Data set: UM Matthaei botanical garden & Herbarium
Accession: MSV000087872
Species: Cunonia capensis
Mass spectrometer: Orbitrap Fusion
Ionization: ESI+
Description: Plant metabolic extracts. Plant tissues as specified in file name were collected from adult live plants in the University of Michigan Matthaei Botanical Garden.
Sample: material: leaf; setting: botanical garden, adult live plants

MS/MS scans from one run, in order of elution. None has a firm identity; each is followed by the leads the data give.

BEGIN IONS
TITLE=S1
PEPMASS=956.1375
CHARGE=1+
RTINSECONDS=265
137.0330 44
153.0182 999 C7H5O4+
232.8422 52
238.7459 49
269.2255 48
277.0351 244 C13H9O7+
303.0135 570
END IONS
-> [M+NH4]+ of C41H30O26; a weak lead is Tellimagrandin II, O=C(OC1OC2COC(=O)c3cc(O)c(O)c(O)c3-c3c(cc(O)c(O)c3O)C(=O)OC2C(OC(=O)c2cc(O)c(O)c(O)c2)C1OC(=O)c1cc(O)c(O)c(O)c1)c1cc(O)c(O)c(O)c1 or something close to it. Class: Tannins.
Possible structures for C41H30O26 [M+NH4]+ (probability): 0.33 Tellimagrandin II, O=C(OC1OC2COC(=O)c3cc(O)c(O)c(O)c3-c3c(cc(O)c(O)c3O)C(=O)OC2C(OC(=O)c2cc(O)c(O)c(O)c2)C1OC(=O)c1cc(O)c(O)c(O)c1)c1cc(O)c(O)c(O)c1; 0.17 Nupharin A, O=C(OCC1OC(OC(=O)c2cc(O)c(O)c(O)c2)C(OC(=O)c2cc(O)c(O)c(O)c2)C2OC(=O)c3cc(O)c(O)c(O)c3-c3c(cc(O)c(O)c3O)C(=O)OC12)c1cc(O)c(O)c(O)c1; 0.05 Punicafolin, O=C(OC1OC2COC(=O)c3cc(O)c(O)c(O)c3-c3c(cc(O)c(O)c3O)C(=O)OC(C2OC(=O)c2cc(O)c(O)c(O)c2)C1OC(=O)c1cc(O)c(O)c(O)c1)c1cc(O)c(O)c(O)c1; 0.04 O=C1C(O)=CC2C(=O)OC3C(OC(=O)c4cc(O)c(O)c(O)c4)OC(COC(=O)c4cc(O)c(O)c(O)c4)C(OC(=O)c4cc(O)c(O)c(O)c4C2=C1O)C3OC(=O)c1cc(O)c(O)c(O)c1; 0.41 none of these

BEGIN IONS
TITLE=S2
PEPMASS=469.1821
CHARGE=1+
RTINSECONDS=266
71.0496 56 C4H7O+
81.0340 158 C5H5O+
83.0497 111 C5H7O+
103.0387 52 C4H7O3+
109.0288 57 C6H5O2+
158.1191 49
191.0815 684 C10H11N2O2+
277.2185 60
289.1181 242 C15H17N2O4+
307.1285 999 C15H19N2O5+
325.1391 906 C15H21N2O6+
331.1294 234 C17H19N2O5+
349.1392 158 C17H21N2O6+
371.1592 63 C20H23N2O5+ (loss of CH6O5)
389.1690 92
397.1397 228 C21H21N2O6+ (loss of H8O4)
410.9633 61
415.1507 187 C21H23N2O7+ (loss of 3 H2O)
433.1606 307 C21H25N2O8+ (loss of 2 H2O)
451.1740 252
END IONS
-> Ion formula probably C21H29N2O10+.

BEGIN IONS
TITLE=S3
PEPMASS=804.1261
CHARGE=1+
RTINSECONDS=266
85.0289 50 C4H5O2+
127.0397 50
153.0182 999 C7H5O4+
166.9072 41
271.8935 35
277.0342 688 C13H9O7+
303.0145 240
340.3653 40
429.0452 151 C20H13O11+
455.0240 145 C21H11O12+
465.0635 54
END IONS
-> [M+NH4]+ of C34H26O22; a weak lead is O=C(OC1OC2COC(=O)c3cc(O)c(O)c(O)c3-c3c(cc(O)c(O)c3O)C(=O)OC(C2O)C1OC(=O)c1cc(O)c(O)c(O)c1)c1cc(O)c(O)c(O)c1 or something close to it. Class: Tannins.

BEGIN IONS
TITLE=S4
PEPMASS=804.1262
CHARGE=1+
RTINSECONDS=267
127.0390 32
153.0182 999 C7H5O4+
277.0342 508 C13H9O7+
303.0134 213
429.0450 262 C20H13O11+
455.0243 238 C21H11O12+
617.0776 44 C27H21O17+
END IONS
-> [M+NH4]+ of C34H26O22; a weak lead is O=C(OC1OC2COC(=O)c3cc(O)c(O)c(O)c3-c3c(cc(O)c(O)c3O)C(=O)OC(C2O)C1OC(=O)c1cc(O)c(O)c(O)c1)c1cc(O)c(O)c(O)c1 or something close to it. Class: Tannins.

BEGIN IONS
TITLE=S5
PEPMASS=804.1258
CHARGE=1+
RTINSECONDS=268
127.0392 34
153.0182 999 C7H5O4+
277.0341 428 C13H9O7+
303.0136 196
429.0452 298 C20H13O11+
455.0245 271 C21H11O12+
617.0779 51 C27H21O17+
END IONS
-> [M+NH4]+ of C34H26O22; a weak lead is O=C(OC1OC2COC(=O)c3cc(O)c(O)c(O)c3-c3c(cc(O)c(O)c3O)C(=O)OC(C2O)C1OC(=O)c1cc(O)c(O)c(O)c1)c1cc(O)c(O)c(O)c1 or something close to it. Class: Tannins.

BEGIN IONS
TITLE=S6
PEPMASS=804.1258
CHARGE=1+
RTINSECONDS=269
153.0182 999 C7H5O4+
277.0341 401 C13H9O7+
303.0132 185
429.0453 302 C20H13O11+
455.0248 234 C21H11O12+
617.0750 47 C27H21O17+
END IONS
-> [M+NH4]+ of C34H26O22; a weak lead is O=C(OC1OC2COC(=O)c3cc(O)c(O)c(O)c3-c3c(cc(O)c(O)c3O)C(=O)OC(C2O)C1OC(=O)c1cc(O)c(O)c(O)c1)c1cc(O)c(O)c(O)c1 or something close to it. Class: Tannins.

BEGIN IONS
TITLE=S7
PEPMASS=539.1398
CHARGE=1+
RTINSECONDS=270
69.0342 85 C4H5O+
81.0341 276 C5H5O+
85.0289 78 C4H5O2+
97.0288 38 C5H5O2+
99.0446 35 C5H7O2+
109.0288 422 C6H5O2+
127.0391 178
199.0602 38 C9H11O5+
221.0079 447
239.0199 52 C10H7O7+
247.0240 90 C12H7O6+
275.0186 525 C13H7O7+
277.0343 57 C13H9O7+
277.0705 79 C14H13O6+
293.0290 149 C13H9O8+
303.0133 141
321.0240 232 C14H9O9+
395.0976 103 C18H19O10+
419.0619 66 C19H15O11+
447.0552 76
465.0649 106 C20H17O13+ (loss of C4H10O)
539.1395 999 C24H27O14+ (precursor)
END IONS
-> Ion formula probably C24H27O14+. A better scan would help confirm this.

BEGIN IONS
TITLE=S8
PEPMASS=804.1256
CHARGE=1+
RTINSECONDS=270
96.8597 34
99.0444 35
127.0397 33
153.0182 999 C7H5O4+
226.2579 30
277.0343 498 C13H9O7+
299.1231 32
303.0138 215
330.9631 29
429.0440 286 C20H13O11+
455.0261 276 C21H11O12+
609.7526 34
617.0766 52 C27H21O17+
END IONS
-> [M+NH4]+ of C34H26O22; a weak lead is O=C(OC1OC2COC(=O)c3cc(O)c(O)c(O)c3-c3c(cc(O)c(O)c3O)C(=O)OC(C2O)C1OC(=O)c1cc(O)c(O)c(O)c1)c1cc(O)c(O)c(O)c1 or something close to it. Class: Tannins.

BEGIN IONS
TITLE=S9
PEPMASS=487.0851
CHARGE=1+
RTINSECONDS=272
127.1700 13
152.1277 13
185.0421 283 C6H10NaO5+
324.0225 60
325.0320 167 C15H10NaO7+
487.0842 999 C21H20NaO12+ (precursor)
END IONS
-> [M+Na]+ of C21H20O12; a weak lead is Hyperoside, O=c1c(OC2OC(CO)C(O)C(O)C2O)c(-c2ccc(O)c(O)c2)oc2cc(O)cc(O)c12 or something close to it. Class: Flavonoids.
Possible structures for C21H20O12 [M+Na]+ (probability): 0.65 Hyperoside, O=c1c(OC2OC(CO)C(O)C(O)C2O)c(-c2ccc(O)c(O)c2)oc2cc(O)cc(O)c12; 0.08 Isoquercitroside, O=c1c(OC2OC(C(O)CO)C(O)C2O)c(-c2ccc(O)c(O)c2)oc2cc(O)cc(O)c12; 0.27 none of these

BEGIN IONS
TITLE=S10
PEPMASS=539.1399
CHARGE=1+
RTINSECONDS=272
69.0342 35
81.0341 50 C5H5O+
85.0290 43 C4H5O2+
109.0286 64 C6H5O2+
127.0391 124
221.0081 73
259.0234 30
275.0186 87 C13H7O7+
277.0341 999 C13H9O7+
293.0294 29
303.0133 190
321.0248 46 C14H9O9+
363.0348 24
465.0662 57 C20H17O13+ (loss of C4H10O)
539.1387 120 C24H27O14+ (precursor)
END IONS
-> Ion formula probably C24H27O14+. A better scan would help confirm this.

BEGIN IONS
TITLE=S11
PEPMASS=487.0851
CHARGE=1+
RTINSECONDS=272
131.8961 9
148.0741 8
185.0419 171 C6H10NaO5+
299.7273 9
324.0226 59
325.0316 225 C15H10NaO7+
422.1599 9
487.0845 999 C21H20NaO12+ (precursor)
END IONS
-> [M+Na]+ of C21H20O12; a weak lead is Hyperoside, O=c1c(OC2OC(CO)C(O)C(O)C2O)c(-c2ccc(O)c(O)c2)oc2cc(O)cc(O)c12 or something close to it. Class: Flavonoids.
Possible structures for C21H20O12 [M+Na]+ (probability): 0.65 Hyperoside, O=c1c(OC2OC(CO)C(O)C(O)C2O)c(-c2ccc(O)c(O)c2)oc2cc(O)cc(O)c12; 0.08 Isoquercitroside, O=c1c(OC2OC(C(O)CO)C(O)C2O)c(-c2ccc(O)c(O)c2)oc2cc(O)cc(O)c12; 0.27 none of these

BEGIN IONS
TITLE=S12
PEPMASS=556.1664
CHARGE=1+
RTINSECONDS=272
127.0390 127
277.0342 999 C13H9O7+
303.0134 145
321.0245 38
363.0349 80 C16H11O10+
385.0540 25
465.0662 151
END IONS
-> Ion C24H30NO14+, likely [M+NH4]+ of C24H26O14; structure open. A better scan would help confirm this.

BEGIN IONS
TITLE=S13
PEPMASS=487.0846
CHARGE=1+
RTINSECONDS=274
100.9783 65
185.0420 146 C6H10NaO5+
219.8392 62
325.0322 196 C15H10NaO7+
400.0078 61
462.4965 68
487.0842 999 C21H20NaO12+ (precursor)
END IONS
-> [M+Na]+ of C21H20O12; a weak lead is Hyperoside, O=c1c(OC2OC(CO)C(O)C(O)C2O)c(-c2ccc(O)c(O)c2)oc2cc(O)cc(O)c12 or something close to it. Class: Flavonoids.
Possible structures for C21H20O12 [M+Na]+ (probability): 0.35 Hyperoside, O=c1c(OC2OC(CO)C(O)C(O)C2O)c(-c2ccc(O)c(O)c2)oc2cc(O)cc(O)c12; 0.05 Isoquercitroside, O=c1c(OC2OC(C(O)CO)C(O)C2O)c(-c2ccc(O)c(O)c2)oc2cc(O)cc(O)c12; 0.04 O=c1c(OC2OC(O)C(O)C(O)C2CO)c(-c2ccc(O)c(O)c2)oc2cc(O)cc(O)c12; 0.56 none of these

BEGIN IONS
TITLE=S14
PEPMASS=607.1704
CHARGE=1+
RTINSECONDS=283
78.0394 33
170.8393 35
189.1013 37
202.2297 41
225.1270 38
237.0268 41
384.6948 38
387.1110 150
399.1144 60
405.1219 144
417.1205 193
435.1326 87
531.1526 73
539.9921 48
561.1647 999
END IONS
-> Losses from the precursor: CH2O2 to 561.1647. Formula candidates: C34H27N2O9+ 0.36.

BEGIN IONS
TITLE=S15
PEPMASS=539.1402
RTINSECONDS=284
81.0342 27
85.0290 24
109.0288 24
127.0390 126
137.0595 23
221.0082 46
259.0231 36
275.0184 41 C13H7O7+
277.0342 999 C13H9O7+
303.0131 180
321.0237 58 C14H9O9+
363.0326 55
465.0640 90
539.1379 121 C24H27O14+ (precursor)
END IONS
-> Ion C24H27O14+, likely [M+H]+ of C24H26O14; structure open.
Possible structures for C24H26O14 [M+H]+ (probability): 0.11 CCCCOC1OC2COC(=O)c3cc(O)c(O)c(O)c3-c3c(cc(O)c(O)c3O)C(=O)OC2C(O)C1O (in silico); 0.06 CCCCOC1OC2COC(=O)c3cc(O)c(O)c(O)c3-c3c(cc(O)c(O)c3O)C(=O)OC(C2O)C1O (in silico); 0.83 none of these

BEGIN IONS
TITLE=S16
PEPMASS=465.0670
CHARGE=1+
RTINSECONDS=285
50.9340 24
85.0287 36
127.0392 89
127.1588 35
131.1663 34
188.7749 32
277.0341 999 C13H9O7+
303.0132 261
303.0501 123 C15H11O7+
441.7863 43
465.0691 65 C20H17O13+ (precursor)
END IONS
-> [M+H-H2O]+ of C20H18O14; a weak lead is O=C1OCC2OC(O)C(OC(=O)c3cc(O)c(O)c(O)c3-c3c1cc(O)c(O)c3O)C(O)C2O or something close to it. Class: Tannins.
Possible structures for C20H18O14 [M+H-H2O]+ (probability): 0.05 O=C1OCC2OC(O)C(O)C(OC(=O)c3cc(O)c(O)c(O)c3-c3c1cc(O)c(O)c3O)C2O; 0.04 O=C1OCC2OC(O)C(OC(=O)c3cc(O)c(O)c(O)c3-c3c1cc(O)c(O)c3O)C(O)C2O; 0.04 O=C1OC2C(O)OC(CO)C(O)C2OC(=O)c2cc(O)c(O)c(O)c2-c2c1cc(O)c(O)c2O; 0.04 O=CC(O)C1OC(=O)c2cc(O)c(O)c(O)c2-c2c(cc(O)c(O)c2O)C(=O)OCC(O)C1O; 0.04 O=C1OCC2OC(O)C(O)C(O)C2OC(=O)c2cc(O)c(O)c(O)c2-c2c1cc(O)c(O)c2O; 0.79 none of these

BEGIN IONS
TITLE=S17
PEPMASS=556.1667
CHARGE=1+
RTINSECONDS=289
91.0549 94 C7H7+
99.0446 33
127.0393 94
142.8660 35
237.2186 32
277.0342 999 C13H9O7+
293.2822 33
303.0113 162
465.0668 122
END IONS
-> Ion formula probably C24H30NO14+. Another ion of the same compound would help confirm this.

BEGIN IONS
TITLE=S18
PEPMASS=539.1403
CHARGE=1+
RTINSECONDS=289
69.0341 63 C4H5O+
81.0341 246 C5H5O+
85.0290 100 C4H5O2+
109.0289 250 C6H5O2+
127.0387 153
199.0582 62
221.0080 570
239.0203 105
247.0239 191 C12H7O6+
262.1369 52
275.0187 302 C13H7O7+
277.0344 999 C13H9O7+
277.0658 69
293.0284 113 C13H9O8+
303.0129 340
321.0249 229 C14H9O9+
341.6975 56
390.6587 51
395.0959 88 C18H19O10+
419.0640 61
465.0674 103 C20H17O13+ (loss of C4H10O)
539.1403 649 C24H27O14+ (precursor)
END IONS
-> Ion C24H27O14+, likely [M+H]+ of C24H26O14; structure open. A better scan would help confirm this.
Possible structures for C24H26O14 [M+H]+ (probability): 0.08 CCCCOC1OC2COC(=O)c3cc(O)c(O)c(O)c3-c3c(cc(O)c(O)c3O)C(=O)OC2C(O)C1O (in silico); 0.04 CCCCOC1OC2COC(=O)c3cc(O)c(O)c(O)c3-c3c(cc(O)c(O)c3O)C(=O)OC(C2O)C1O (in silico); 0.88 none of these

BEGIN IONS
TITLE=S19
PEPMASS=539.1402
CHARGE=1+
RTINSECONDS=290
69.0342 127 C4H5O+
81.0341 311 C5H5O+
85.0289 84 C4H5O2+
99.0443 51 C5H7O2+
109.0288 411 C6H5O2+
127.0392 218
199.0602 52 C9H11O5+
219.0290 97 C11H7O5+
221.0080 999
239.0185 98 C10H7O7+
247.0232 165 C12H7O6+
275.0184 524 C13H7O7+
277.0342 450 C13H9O7+
277.0699 89 C14H13O6+
293.0289 187 C13H9O8+
303.0137 271
321.0241 357 C14H9O9+
395.0974 152 C18H19O10+
419.0611 126 C19H15O11+
437.0690 155
465.0650 69 C20H17O13+ (loss of C4H10O)
539.1396 994 C24H27O14+ (precursor)
END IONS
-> Ion formula probably C24H27O14+. A better scan would help confirm this.

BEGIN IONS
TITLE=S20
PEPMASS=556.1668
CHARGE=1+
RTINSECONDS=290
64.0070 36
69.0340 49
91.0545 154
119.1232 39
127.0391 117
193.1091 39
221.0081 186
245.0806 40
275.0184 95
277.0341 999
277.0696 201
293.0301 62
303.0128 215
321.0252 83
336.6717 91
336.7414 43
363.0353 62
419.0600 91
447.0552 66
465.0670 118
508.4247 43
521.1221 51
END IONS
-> Low-mass fragments fit 91.0545 C7H7+.

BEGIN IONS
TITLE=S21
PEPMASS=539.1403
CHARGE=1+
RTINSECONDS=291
55.0187 60 C3H3O+
69.0342 115 C4H5O+
81.0341 308 C5H5O+
85.0289 69 C4H5O2+
99.0446 48 C5H7O2+
109.0287 397 C6H5O2+
127.0391 167
219.0289 61 C11H7O5+
221.0080 933
239.0182 94 C10H7O7+
247.0236 181 C12H7O6+
275.0185 505 C13H7O7+
277.0344 77 C13H9O7+
277.0705 100 C14H13O6+
293.0290 182 C13H9O8+
303.0134 203
321.0239 297 C14H9O9+
395.0972 131 C18H19O10+
419.0611 118 C19H15O11+
437.0713 131 C19H17O12+
465.0651 75 C20H17O13+ (loss of C4H10O)
539.1396 999 C24H27O14+ (precursor)
END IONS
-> Ion formula probably C24H27O14+. A better scan would help confirm this.

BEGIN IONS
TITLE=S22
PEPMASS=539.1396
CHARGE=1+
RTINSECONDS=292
55.0186 54 C3H3O+
69.0341 85 C4H5O+
81.0341 258 C5H5O+
85.0290 74 C4H5O2+
99.0445 43 C5H7O2+
109.0287 299 C6H5O2+
127.0389 137
219.0286 46 C11H7O5+
221.0079 779
239.0180 90 C10H7O7+
247.0238 111 C12H7O6+
275.0182 410 C13H7O7+
277.0373 71
277.0711 59 C14H13O6+
293.0299 163 C13H9O8+
303.0135 154
321.0237 262 C14H9O9+
395.0977 109 C18H19O10+
419.0605 115 C19H15O11+
437.0703 108 C19H17O12+
465.0638 92
539.1395 999 C24H27O14+ (precursor)
END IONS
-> Ion formula probably C24H27O14+. A better scan would help confirm this.
